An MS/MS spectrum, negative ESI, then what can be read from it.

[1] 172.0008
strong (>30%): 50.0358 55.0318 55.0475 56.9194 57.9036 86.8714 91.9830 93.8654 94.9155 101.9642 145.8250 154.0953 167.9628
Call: Likely inorganic or metal-containing ion. (p = 0.65). tR 79 s. Energy setting: 25.

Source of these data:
Sample origin: Mus musculus
MS platform: Thermo Scientific Orbitrap Fusion
Run details: genotype: Slc25a13 and Gpd2 double knockout; material: liver; time: 2 days; treatment: water (control); method: glycerol-3-phosphate analysis with 13C3-G3P standard; sample source: Liver
Data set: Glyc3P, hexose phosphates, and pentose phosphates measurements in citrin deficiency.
